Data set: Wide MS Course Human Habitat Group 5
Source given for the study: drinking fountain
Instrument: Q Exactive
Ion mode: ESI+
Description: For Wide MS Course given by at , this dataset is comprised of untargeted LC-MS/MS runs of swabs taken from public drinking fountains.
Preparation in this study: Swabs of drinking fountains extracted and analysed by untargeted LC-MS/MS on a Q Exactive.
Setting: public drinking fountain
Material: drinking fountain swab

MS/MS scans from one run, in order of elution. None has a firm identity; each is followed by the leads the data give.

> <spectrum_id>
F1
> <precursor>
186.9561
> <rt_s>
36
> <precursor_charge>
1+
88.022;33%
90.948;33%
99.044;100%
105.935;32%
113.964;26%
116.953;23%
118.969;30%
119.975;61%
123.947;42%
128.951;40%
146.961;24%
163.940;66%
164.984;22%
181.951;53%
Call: Reads as inorganic or metal-containing ion. (p = 0.65)

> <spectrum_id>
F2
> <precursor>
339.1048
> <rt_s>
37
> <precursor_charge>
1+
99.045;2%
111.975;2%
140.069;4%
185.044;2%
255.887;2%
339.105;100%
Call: Tentative composition C14H20NaO8+. A better scan would help confirm this.

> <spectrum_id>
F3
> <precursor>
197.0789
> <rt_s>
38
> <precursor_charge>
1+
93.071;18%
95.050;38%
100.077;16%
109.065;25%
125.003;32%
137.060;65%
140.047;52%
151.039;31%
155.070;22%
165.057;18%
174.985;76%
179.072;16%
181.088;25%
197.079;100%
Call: Tentative composition C8H14NaO4+. This ion alone may not settle the call.

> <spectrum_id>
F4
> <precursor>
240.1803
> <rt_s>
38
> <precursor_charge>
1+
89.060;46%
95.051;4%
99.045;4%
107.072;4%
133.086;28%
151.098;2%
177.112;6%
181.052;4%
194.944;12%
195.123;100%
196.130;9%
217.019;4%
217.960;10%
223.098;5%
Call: Tentative composition C10H26NO5+. This spectrum alone may not be enough to confirm it. (p = 0.75).
Ranked candidates for C10H22O5 [M+NH4]+: 3,6,9,12-Tetraoxatetradecan-1-ol, CCOCCOCCOCCOCCO: 0.54; other: 0.46
Peaks: m/z 89.060 C4H9O2+; m/z 177.112 C8H17O4+ (C2H9NO lost); m/z 195.123 C8H19O5+ (C2H7N lost)

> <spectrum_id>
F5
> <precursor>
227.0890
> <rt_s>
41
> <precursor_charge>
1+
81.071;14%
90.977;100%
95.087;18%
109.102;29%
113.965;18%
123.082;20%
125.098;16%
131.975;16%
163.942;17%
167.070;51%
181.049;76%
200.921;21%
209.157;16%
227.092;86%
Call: Ion C11H15O5+, likely [M+H]+ of C11H14O5; structure open.

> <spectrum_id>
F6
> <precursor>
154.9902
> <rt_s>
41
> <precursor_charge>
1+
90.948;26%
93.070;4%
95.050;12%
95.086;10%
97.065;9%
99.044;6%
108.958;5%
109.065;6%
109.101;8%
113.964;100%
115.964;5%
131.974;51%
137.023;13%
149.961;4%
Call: Reads as inorganic or metal-containing ion. (p = 0.80)

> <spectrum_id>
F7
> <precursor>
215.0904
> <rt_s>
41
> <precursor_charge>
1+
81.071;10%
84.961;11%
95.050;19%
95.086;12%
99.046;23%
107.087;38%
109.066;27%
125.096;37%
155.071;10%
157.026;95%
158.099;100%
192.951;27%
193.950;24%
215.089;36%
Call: Tentative composition C10H15O5+. This ion alone may not settle the call. Much of the strong signal is not assigned to this ion.

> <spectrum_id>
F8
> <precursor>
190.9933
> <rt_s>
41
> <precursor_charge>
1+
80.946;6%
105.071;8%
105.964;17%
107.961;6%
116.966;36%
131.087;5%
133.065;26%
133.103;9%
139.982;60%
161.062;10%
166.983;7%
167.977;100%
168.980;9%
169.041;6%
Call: Reads as inorganic or metal-containing ion. (p = 0.80)

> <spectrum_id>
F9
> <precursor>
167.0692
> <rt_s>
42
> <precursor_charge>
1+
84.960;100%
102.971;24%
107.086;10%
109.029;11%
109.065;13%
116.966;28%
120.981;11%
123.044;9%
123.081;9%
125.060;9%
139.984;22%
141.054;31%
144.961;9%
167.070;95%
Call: Ion formula C9H11O3+; adduct and structure open. Much of the strong signal is not assigned to this ion.

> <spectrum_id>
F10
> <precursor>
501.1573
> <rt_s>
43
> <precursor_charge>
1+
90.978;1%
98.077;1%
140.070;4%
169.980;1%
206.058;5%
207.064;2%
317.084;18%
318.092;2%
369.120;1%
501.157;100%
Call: [M+Na]+ of C20H30O13; a weak lead is COc1cc(OC)c(OC2OC(COC3OCC(O)(CO)C3O)C(O)C(O)C2O)c(OC)c1 or something close to it. (p = 0.51).
Peaks: m/z 206.058 C11H10O4+•; m/z 317.084 C11H18NaO9+; m/z 369.120 C17H21O9+; m/z 501.157 precursor

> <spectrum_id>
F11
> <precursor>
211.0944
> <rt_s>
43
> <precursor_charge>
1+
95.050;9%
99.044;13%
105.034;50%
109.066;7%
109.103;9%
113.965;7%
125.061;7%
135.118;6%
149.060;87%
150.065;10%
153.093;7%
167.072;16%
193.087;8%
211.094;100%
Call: Tentative composition C9H16NaO4+. This spectrum alone may not be enough to confirm it.

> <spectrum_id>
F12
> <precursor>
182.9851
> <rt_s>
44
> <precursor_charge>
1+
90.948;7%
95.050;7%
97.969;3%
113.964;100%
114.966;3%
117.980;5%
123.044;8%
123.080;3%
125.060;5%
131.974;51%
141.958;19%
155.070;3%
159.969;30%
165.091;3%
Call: Reads as inorganic or metal-containing ion. A better scan would help confirm this. (p = 0.78)

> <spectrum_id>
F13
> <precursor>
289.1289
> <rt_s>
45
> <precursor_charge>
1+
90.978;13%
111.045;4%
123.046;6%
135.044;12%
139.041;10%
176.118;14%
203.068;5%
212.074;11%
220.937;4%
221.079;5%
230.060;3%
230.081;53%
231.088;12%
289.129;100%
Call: Ion C14H17N4O3+, likely [M+H]+ of C14H16N4O3; structure open. A better scan would help confirm this. (p = 0.72).
Peaks: m/z 111.045 C6H7O2+; m/z 135.044 C8H7O2+; m/z 176.118 C10H14N3+; m/z 221.079 C10H11N3O3+•; m/z 230.081 C13H12NO3+ (CH5N3 lost); m/z 231.088 C11H11N4O2+ (C3H6O lost); m/z 289.129 precursor

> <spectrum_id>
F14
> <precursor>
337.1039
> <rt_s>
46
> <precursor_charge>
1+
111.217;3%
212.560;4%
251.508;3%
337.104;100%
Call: Ion formula C18H18NaO5+; adduct and structure open. This ion alone may not settle the call.

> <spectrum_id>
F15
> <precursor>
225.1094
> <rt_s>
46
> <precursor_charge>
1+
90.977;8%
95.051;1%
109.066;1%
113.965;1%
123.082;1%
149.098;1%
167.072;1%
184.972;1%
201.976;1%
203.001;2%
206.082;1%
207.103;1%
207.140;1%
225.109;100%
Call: Tentative composition C10H18NaO4+. A better scan would help confirm this.

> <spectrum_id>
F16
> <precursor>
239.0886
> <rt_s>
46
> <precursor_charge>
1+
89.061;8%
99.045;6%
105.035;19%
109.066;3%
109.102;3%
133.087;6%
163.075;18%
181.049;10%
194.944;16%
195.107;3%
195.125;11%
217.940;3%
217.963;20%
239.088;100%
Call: Ion formula C10H16NaO5+; adduct and structure open. A better scan would help confirm this.

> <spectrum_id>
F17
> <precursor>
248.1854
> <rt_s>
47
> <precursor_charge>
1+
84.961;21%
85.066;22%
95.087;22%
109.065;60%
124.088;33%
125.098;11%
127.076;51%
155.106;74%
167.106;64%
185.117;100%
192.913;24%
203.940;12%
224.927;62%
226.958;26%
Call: Ion C12H26NO4+, likely [M+NH4]+ of C12H22O4; structure open. A better scan would help confirm this. (p = 0.75).
Peaks: m/z 109.065 C7H9O+; m/z 127.076 C7H11O2+; m/z 155.106 C9H15O2+ (C3H11NO2 lost); m/z 167.106 C10H15O2+ (C2H11NO2 lost); m/z 185.117 C10H17O3+ (C2H9NO lost)

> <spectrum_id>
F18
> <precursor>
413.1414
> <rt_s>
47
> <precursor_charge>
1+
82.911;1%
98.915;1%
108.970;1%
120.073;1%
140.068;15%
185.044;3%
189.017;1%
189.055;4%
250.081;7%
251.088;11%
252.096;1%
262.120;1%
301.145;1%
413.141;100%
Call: Ion formula C17H26NaO10+; adduct and structure open. A better scan would help confirm this.

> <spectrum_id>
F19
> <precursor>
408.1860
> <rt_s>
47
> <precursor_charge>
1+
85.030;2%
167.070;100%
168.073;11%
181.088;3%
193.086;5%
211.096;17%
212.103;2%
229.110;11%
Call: [M+NH4]+ of C17H26O10; a weak lead is COc1cc(CC(O)CO)cc(OC)c1OC1OC(CO)C(O)C(O)C1O or something close to it. (p = 0.53).
Ranked candidates for C17H26O10 [M+NH4]+: COc1cc(CC(O)CO)cc(OC)c1OC1OC(CO)C(O)C(O)C1O: 0.53; Todatriol glucoside, COc1cc(CC(O)COC2OC(CO)C(O)C(O)C2O)cc(O)c1OC: 0.10; COc1cc(CC(O)COC2OC(CO)C(O)C(O)C2O)cc(OC)c1O: 0.06; other: 0.31
Peaks: m/z 167.070 C9H11O3+; m/z 193.086 C11H13O3+; m/z 211.096 C11H15O4+; m/z 229.110 C14H15NO2+•

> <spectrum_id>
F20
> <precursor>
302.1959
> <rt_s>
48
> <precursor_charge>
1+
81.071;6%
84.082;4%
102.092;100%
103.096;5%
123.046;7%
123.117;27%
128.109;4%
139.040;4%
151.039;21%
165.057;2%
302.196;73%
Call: Tentatively CC1(C)CC(OC(=O)CCC(=O)O)CC(C)(C)N1CCO (C15H27NO5, [M+H]+). A better scan would help confirm this. (p = 0.60).
Ranked candidates for C15H27NO5 [M+H]+: CC1(C)CC(OC(=O)CCC(=O)O)CC(C)(C)N1CCO: 0.60; CC1(C)CC(O)CC(C)(C)N1CCOC(=O)CCC(=O)O: 0.04; CCON1C(C)(C)CC(OC(=O)CCC(=O)O)CC1(C)C: 0.03; CC(O)N1C(C)(C)CC(OC(=O)CCC(=O)O)CC1(C)C: 0.03; other: 0.30
Peaks: m/z 102.092 C5H12NO+; m/z 123.117 C9H15+; m/z 151.039 C8H7O3+; m/z 302.196 precursor

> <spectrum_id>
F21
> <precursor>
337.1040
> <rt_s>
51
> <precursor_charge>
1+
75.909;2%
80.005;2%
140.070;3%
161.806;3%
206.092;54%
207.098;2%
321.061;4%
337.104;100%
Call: Ion formula C18H18NaO5+; adduct and structure open. This ion alone may not settle the call.

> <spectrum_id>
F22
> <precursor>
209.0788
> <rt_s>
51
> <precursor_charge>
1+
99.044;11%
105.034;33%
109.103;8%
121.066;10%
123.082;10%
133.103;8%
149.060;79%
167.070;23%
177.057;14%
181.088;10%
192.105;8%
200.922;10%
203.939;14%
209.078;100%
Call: Ion C9H14NaO4+, likely [M+Na]+ of C9H14O4; structure open. This ion alone may not settle the call. (p = 0.75).
Peaks: m/z 99.044 C5H7O2+; m/z 105.034 C7H5O+; m/z 149.060 C9H9O2+ (H5NaO2 lost); m/z 167.070 C9H11O3+ (H3NaO lost); m/z 209.078 precursor

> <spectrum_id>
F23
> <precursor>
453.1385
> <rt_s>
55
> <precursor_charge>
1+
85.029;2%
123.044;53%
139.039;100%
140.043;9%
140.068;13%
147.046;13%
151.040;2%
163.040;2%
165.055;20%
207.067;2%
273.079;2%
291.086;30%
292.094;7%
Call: [M+H]+ of C21H24O11; a weak lead is Catechin 7-O-glucopyranoside, OCC1OC(Oc2cc(O)c3c(c2)OC(c2ccc(O)c(O)c2)C(O)C3)C(O)C(O)C1O or something close to it. Class: Flavonoids. (p = 0.50).
Ranked candidates for C21H24O11 [M+H]+: Catechin 7-O-glucopyranoside, OCC1OC(Oc2cc(O)c3c(c2)OC(c2ccc(O)c(O)c2)C(O)C3)C(O)C(O)C1O: 0.50; Catechin-5-O-glucoside, OCC1OC(Oc2cc(O)cc3c2CC(O)C(c2ccc(O)c(O)c2)O3)C(O)C(O)C1O: 0.17; Catechin 4'-O-glucopyranoside, OCC1OC(Oc2ccc(C3Oc4cc(O)cc(O)c4CC3O)cc2O)C(O)C(O)C1O: 0.07; Catechin 3'-glucoside, OCC1OC(Oc2cc(C3Oc4cc(O)cc(O)c4CC3O)ccc2O)C(O)C(O)C1O: 0.05; other: 0.21
Peaks: m/z 123.044 C7H7O2+; m/z 139.039 C7H7O3+; m/z 165.055 C9H9O3+; m/z 291.086 C15H15O6+

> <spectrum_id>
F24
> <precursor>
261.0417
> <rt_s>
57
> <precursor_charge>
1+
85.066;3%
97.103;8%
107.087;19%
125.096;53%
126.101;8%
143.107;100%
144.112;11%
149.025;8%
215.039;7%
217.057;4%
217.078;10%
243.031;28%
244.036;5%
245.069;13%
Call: Losses from the precursor: H2O to 243.031. No formula scored well. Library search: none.

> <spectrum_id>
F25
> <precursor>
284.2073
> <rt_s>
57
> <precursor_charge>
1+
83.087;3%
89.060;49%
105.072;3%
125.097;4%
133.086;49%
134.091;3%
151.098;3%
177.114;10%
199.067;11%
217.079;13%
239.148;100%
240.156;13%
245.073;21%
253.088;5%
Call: Ion C12H30NO6+, likely [M+NH4]+ of C12H26O6; structure open. A better scan would help confirm this. (p = 0.79).
Ranked candidates for C12H26O6 [M+NH4]+: 3,6,9,12,15-Pentaoxaheptadecan-1-ol, CCOCCOCCOCCOCCOCCO: 0.25; other: 0.75
Peaks: m/z 89.060 C4H9O2+; m/z 133.086 C6H13O3+; m/z 239.148 C10H23O6+ (C2H7N lost)

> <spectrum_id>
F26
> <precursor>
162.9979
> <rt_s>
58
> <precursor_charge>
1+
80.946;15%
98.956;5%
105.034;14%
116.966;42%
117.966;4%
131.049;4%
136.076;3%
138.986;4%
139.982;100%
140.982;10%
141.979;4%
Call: Reads as inorganic or metal-containing ion. (p = 0.80)

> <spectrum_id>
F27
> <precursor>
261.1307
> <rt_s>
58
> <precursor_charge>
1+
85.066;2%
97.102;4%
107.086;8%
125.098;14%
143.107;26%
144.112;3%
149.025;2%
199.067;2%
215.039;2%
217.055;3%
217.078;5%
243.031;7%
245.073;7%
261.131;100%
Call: Ion formula C10H22NaO6+; adduct and structure open. This ion alone may not settle the call.

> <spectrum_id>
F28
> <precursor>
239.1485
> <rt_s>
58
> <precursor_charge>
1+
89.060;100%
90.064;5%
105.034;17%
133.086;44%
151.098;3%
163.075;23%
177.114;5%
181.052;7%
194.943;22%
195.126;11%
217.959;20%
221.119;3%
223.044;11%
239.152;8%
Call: Likely pentaethylene glycol, OCCOCCOCCOCCOCCO (C10H22O6, [M+H]+). Class: Organooxygen compounds. A better scan would help confirm this. (p = 0.74).
Ranked candidates for C10H22O6 [M+H]+: pentaethylene glycol, OCCOCCOCCOCCOCCO: 0.74; other: 0.26
Peaks: m/z 89.060 C4H9O2+; m/z 105.034 C7H5O+; m/z 133.086 C6H13O3+; m/z 239.152 precursor

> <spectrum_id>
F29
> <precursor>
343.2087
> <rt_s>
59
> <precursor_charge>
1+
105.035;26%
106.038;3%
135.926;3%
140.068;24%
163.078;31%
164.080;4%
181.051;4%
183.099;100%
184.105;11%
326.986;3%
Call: Tentative composition C16H32NaO6+. A better scan would help confirm this. (p = 0.83).
Peaks: m/z 183.099 C8H16NaO3+
